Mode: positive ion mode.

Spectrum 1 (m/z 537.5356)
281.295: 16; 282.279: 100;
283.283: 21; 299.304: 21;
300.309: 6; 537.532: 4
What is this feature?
[M+H]+ of C34H68N2O2; a weak lead is N-[2-(hexadecanoylamino)ethyl]hexadecanamide, CCCCCCCCCCCCCCCC(=O)NCCNC(=O)CCCCCCCCCCCCCCC or something close to it. Class: Fatty Acyls. A better scan would help confirm this. tR 12.0 min.
Annotated peaks: 281.295 = C18H37N2+; 282.279 = C18H36NO+; 537.532 = C34H69N2O2+ (precursor)
Structure candidates for C34H68N2O2 [M+H]+, most likely first: N-[2-(hexadecanoylamino)ethyl]hexadecanamide, CCCCCCCCCCCCCCCC(=O)NCCNC(=O)CCCCCCCCCCCCCCC: 69%; other: 31%

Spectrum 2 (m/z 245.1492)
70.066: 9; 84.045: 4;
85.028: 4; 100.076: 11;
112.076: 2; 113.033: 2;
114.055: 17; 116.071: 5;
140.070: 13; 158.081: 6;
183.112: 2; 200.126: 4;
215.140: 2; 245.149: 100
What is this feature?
C11H21N2O4+; most likely C11H21N2O4 as [M]+. No structure assigned. Class: Carboxylic acids and derivatives. tR 0.4 min.
Annotated peaks: 84.045 = C4H6NO+; 85.028 = C4H5O2+; 100.076 = C5H10NO+; 112.076 = C6H10NO+; 114.055 = C5H8NO2+; 116.071 = C5H10NO2+; 140.070 = C7H10NO2+; 158.081 = C7H12NO3+ (loss of C4H9NO); 183.112 = C9H15N2O2+ (loss of C2H6O2); 215.140 = C10H19N2O3+ (loss of CH2O); 245.149 = C11H21N2O4+ (precursor)
Structure candidates for C11H21N2O4 [M]+, most likely first: C[N+](C)(C)C(CO)C(=O)N1CCCC1C(=O)O (in silico): 18%; other: 82%

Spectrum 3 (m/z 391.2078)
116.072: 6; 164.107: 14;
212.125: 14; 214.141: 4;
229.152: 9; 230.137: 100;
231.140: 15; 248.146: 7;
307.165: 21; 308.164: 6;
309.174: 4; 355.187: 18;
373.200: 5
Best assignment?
Tentative composition C17H31N2O8+. A better scan would help confirm this. tR 1.2 min.

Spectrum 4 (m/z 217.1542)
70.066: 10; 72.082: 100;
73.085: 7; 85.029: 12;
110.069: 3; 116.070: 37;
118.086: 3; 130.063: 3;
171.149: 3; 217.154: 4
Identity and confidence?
Composition C10H21N2O3+; not identified further. A better scan would help confirm this. tR 0.5 min.

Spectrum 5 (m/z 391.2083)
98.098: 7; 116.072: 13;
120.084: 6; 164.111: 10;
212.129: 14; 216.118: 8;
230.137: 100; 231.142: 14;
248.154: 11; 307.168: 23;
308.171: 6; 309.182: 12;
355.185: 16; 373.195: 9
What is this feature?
Tentative composition C17H31N2O8+. A better scan would help confirm this. tR 1.1 min.

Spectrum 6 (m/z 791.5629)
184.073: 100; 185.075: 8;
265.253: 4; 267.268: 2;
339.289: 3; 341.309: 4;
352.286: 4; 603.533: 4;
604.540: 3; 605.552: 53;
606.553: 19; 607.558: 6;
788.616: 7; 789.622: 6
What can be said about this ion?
Tentatively the lipid PC 34:2;O2 (C42H80NO10P, [M+H]+). What was isolated is the M+1 isotope of that ion. tR 9.4 min.

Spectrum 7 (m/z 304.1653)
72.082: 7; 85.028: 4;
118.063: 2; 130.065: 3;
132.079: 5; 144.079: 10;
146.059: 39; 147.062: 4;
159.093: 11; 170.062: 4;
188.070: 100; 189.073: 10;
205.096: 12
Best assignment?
[M+H]+ of C16H21N3O3; a weak lead is tryptophylvaline, CC(C)C(NC(=O)C(N)Cc1c[nH]c2ccccc12)C(=O)O or something close to it. Class: Carboxylic acids and derivatives. A better scan would help confirm this. tR 2.9 min.
Annotated peaks: 188.070 = C11H10NO2+; 205.096 = C11H13N2O2+ (loss of C5H9NO)
Structure candidates for C16H21N3O3 [M+H]+, most likely first: tryptophylvaline, CC(C)C(NC(=O)C(N)Cc1c[nH]c2ccccc12)C(=O)O: 66%; other: 34%

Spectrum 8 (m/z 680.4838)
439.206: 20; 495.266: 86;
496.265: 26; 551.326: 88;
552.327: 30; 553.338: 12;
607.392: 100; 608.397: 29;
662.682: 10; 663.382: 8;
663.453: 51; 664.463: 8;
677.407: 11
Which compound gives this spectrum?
[M+NH4]+ of C42H63O4P; best candidate, uncertain: Tris(2,4-di-tert-butylphenyl)phosphate, CC(C)(C)c1ccc(OP(=O)(Oc2ccc(C(C)(C)C)cc2C(C)(C)C)Oc2ccc(C(C)(C)C)cc2C(C)(C)C)c(C(C)(C)C)c1. Class: Organic phosphoric acids and derivatives. tR 11.8 min.
Annotated peaks: 495.266 = C30H40O4P+; 551.326 = C34H48O4P+; 607.392 = C38H56O4P+ (loss of C4H11N); 663.453 = C42H64O4P+ (loss of NH3)
Structure candidates for C42H63O4P [M+NH4]+, most likely first: Tris(2,4-di-tert-butylphenyl)phosphate, CC(C)(C)c1ccc(OP(=O)(Oc2ccc(C(C)(C)C)cc2C(C)(C)C)Oc2ccc(C(C)(C)C)cc2C(C)(C)C)c(C(C)(C)C)c1: 69%; tris(3,5-ditert-butylphenyl) phosphate, CC(C)(C)c1cc(OP(=O)(Oc2cc(C(C)(C)C)cc(C(C)(C)C)c2)Oc2cc(C(C)(C)C)cc(C(C)(C)C)c2)cc(C(C)(C)C)c1: 4%; other: 27%

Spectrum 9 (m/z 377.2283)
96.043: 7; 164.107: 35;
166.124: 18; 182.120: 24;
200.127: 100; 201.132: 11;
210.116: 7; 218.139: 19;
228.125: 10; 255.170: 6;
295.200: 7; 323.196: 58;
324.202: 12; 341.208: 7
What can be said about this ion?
C17H33N2O7+; most likely C17H32N2O7 as [M+H]+. No structure assigned. tR 3.0 min.

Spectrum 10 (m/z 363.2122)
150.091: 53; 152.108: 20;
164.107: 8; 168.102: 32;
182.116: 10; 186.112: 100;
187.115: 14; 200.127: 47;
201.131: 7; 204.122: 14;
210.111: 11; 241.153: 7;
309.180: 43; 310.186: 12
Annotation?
C16H31N2O7+; most likely C16H30N2O7 as [M+H]+. No structure assigned. tR 1.5 min.
Annotated peaks: 150.091 = C9H12NO+; 164.107 = C10H14NO+; 168.102 = C9H14NO2+; 186.112 = C9H16NO3+; 204.122 = C9H18NO4+; 241.153 = C12H21N2O3+; 309.180 = C16H25N2O4+ (loss of 3 H2O)

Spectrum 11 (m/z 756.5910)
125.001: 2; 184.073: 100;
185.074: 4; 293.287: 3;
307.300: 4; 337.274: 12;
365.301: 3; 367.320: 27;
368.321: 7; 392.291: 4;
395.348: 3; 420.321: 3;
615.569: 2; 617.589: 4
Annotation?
Tentative composition C43H83NO7P+. Class: Glycerophospholipids. tR 10.2 min.
Annotated peaks: 184.073 = C5H15NO4P+; 307.300 = C21H39O+; 337.274 = C21H37O3+; 367.320 = C23H43O3+; 392.291 = C20H43NO4P+

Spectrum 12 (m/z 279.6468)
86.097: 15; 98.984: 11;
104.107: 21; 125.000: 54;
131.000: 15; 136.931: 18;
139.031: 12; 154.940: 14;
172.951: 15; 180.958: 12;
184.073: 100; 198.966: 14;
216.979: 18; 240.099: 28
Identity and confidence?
Likely inorganic or metal-containing ion. A better scan would help confirm this. tR 6.7 min.

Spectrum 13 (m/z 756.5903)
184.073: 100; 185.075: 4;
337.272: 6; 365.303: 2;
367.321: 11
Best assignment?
Tentative composition C43H83NO7P+. Class: Glycerophospholipids. tR 9.9 min.
Annotated peaks: 184.073 = C5H15NO4P+; 337.272 = C21H37O3+; 367.321 = C23H43O3+

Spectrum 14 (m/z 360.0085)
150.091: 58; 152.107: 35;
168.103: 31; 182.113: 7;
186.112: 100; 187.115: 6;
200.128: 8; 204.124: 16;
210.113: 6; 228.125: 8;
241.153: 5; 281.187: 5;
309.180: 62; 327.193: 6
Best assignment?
Low-mass fragments fit 152.107 C9H14NO+. tR 1.7 min.

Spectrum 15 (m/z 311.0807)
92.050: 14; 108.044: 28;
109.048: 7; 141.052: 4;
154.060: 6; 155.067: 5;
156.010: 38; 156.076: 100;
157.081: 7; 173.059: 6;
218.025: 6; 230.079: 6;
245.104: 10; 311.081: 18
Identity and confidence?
[M+H]+ of C12H14N4O4S, probably Sulfadimethoxine, COc1cc(NS(=O)(=O)c2ccc(N)cc2)nc(OC)n1. tR 4.3 min.

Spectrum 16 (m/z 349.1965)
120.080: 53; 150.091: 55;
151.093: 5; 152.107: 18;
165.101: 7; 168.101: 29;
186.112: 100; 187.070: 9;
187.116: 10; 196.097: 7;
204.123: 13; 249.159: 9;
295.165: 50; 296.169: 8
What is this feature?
C15H29N2O7+; most likely C15H28N2O7 as [M+H]+. No structure assigned. tR 0.5 min.
Annotated peaks: 120.080 = C8H10N+; 150.091 = C9H12NO+; 152.107 = C9H14NO+; 168.101 = C9H14NO2+; 186.112 = C9H16NO3+; 204.123 = C9H18NO4+; 249.159 = C14H21N2O2+; 295.165 = C15H23N2O4+ (loss of 3 H2O)

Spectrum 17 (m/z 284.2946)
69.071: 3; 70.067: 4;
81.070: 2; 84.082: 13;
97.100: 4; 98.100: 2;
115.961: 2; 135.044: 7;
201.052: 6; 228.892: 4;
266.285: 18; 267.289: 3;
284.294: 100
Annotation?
Tentatively the lipid SPB 18:1;O (C18H37NO, [M+H]+). A better scan would help confirm this. tR 9.8 min.
Annotated peaks: 69.071 = C5H9+; 81.070 = C6H9+; 84.082 = C5H10N+; 266.285 = C18H36N+ (loss of H2O); 284.294 = C18H38NO+ (precursor)

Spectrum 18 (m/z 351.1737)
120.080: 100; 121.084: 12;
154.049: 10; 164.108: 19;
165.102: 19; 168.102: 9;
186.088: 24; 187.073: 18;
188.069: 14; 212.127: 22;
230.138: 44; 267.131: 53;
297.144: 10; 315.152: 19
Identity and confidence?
C14H27N2O8+; most likely C14H26N2O8 as [M+H]+. No structure assigned. A better scan would help confirm this. tR 0.5 min.
Annotated peaks: 120.080 = C8H10N+; 154.049 = C7H8NO3+; 164.108 = C10H14NO+; 165.102 = C9H13N2O+; 168.102 = C9H14NO2+; 212.127 = C11H18NO3+; 230.138 = C11H20NO4+; 297.144 = C14H21N2O5+ (loss of 3 H2O)

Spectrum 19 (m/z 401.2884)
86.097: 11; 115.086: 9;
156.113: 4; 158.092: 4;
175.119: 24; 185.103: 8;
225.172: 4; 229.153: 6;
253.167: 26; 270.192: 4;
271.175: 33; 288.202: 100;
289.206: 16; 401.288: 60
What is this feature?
[M+H]+ of C18H36N6O4; probably leucylisoleucylarginine, CCC(C)C(NC(=O)C(N)CC(C)C)C(=O)NC(CCCN=C(N)N)C(=O)O or a near isomer. Class: Polypeptides. tR 3.1 min.
Annotated peaks: 86.097 = C5H12N+; 115.086 = C5H11N2O+; 156.113 = C7H14N3O+; 158.092 = C6H12N3O2+; 175.119 = C6H15N4O2+; 185.103 = C7H13N4O2+; 225.172 = C11H21N4O+; 270.192 = C12H24N5O2+; 271.175 = C12H23N4O3+; 288.202 = C12H26N5O3+; 401.288 = C18H37N6O4+ (precursor)

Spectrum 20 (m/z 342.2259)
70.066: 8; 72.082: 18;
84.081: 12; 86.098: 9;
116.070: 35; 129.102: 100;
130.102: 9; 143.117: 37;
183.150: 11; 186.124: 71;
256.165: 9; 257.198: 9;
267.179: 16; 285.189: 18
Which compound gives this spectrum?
Low-mass fragments fit 116.070 C5H10NO2+, 84.081 C5H10N+, 70.066 C4H8N+. tR 3.4 min.

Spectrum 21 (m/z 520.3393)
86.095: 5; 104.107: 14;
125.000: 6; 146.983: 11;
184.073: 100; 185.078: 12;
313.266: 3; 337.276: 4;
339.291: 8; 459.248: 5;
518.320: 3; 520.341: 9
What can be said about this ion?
Tentatively the lipid LPC 18:2 (C26H50NO7P, [M+H]+). tR 6.9 min.
Annotated peaks: 86.095 = C5H12N+; 104.107 = C5H14NO+; 125.000 = C2H6O4P+; 184.073 = C5H15NO4P+; 339.291 = C21H39O3+; 520.341 = C26H51NO7P+ (precursor)

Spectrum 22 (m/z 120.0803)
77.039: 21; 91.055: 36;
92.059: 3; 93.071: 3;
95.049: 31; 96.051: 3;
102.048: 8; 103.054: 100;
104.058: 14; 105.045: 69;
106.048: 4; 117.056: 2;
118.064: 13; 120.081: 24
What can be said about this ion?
Composition C8H10N+; not identified further. A better scan would help confirm this. tR 0.5 min.
Annotated peaks: 77.039 = C6H5+ (loss of C2H5N); 91.055 = C7H7+ (loss of CH3N); 103.054 = C8H7+ (loss of NH3); 120.081 = C8H10N+ (precursor)

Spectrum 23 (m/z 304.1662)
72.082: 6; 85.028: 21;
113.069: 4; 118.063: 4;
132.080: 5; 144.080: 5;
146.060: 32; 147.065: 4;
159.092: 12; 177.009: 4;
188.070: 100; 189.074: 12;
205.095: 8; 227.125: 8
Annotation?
[M+H]+ of C16H21N3O3; a weak lead is Val-trp, CC(C)C(N)C(=O)NC(Cc1c[nH]c2ccccc12)C(=O)O or something close to it. Class: Carboxylic acids and derivatives. tR 2.9 min.
Annotated peaks: 72.082 = C4H10N+; 85.028 = C4H5O2+; 132.080 = C9H10N+; 144.080 = C10H10N+; 146.060 = C9H8NO+; 159.092 = C10H11N2+; 188.070 = C11H10NO2+
Structure candidates for C16H21N3O3 [M+H]+, most likely first: Val-trp, CC(C)C(N)C(=O)NC(Cc1c[nH]c2ccccc12)C(=O)O: 61%; 2-(2-aminopentanoylamino)-3-(1H-indol-3-yl)propanoic acid, CCCC(N)C(=O)NC(Cc1c[nH]c2ccccc12)C(=O)O: 7%; tryptophylvaline, CC(C)C(NC(=O)C(N)Cc1c[nH]c2ccccc12)C(=O)O: 4%; other: 28%

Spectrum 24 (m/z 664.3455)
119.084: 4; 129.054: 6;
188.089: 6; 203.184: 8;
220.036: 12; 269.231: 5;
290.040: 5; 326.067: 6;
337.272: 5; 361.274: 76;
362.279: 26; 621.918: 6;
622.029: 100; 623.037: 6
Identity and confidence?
C31H55NO12P+; most likely C31H54NO12P as [M+H]+. No structure assigned. tR 6.6 min.

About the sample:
Source given for the study: food metagenome
Acquired on: maXis
Preparation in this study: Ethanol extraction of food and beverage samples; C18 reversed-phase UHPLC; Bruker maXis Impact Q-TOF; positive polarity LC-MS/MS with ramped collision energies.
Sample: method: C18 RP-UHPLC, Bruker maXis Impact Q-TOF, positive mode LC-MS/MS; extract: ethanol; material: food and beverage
Study: Global Foodomics dataset 3500
MassIVE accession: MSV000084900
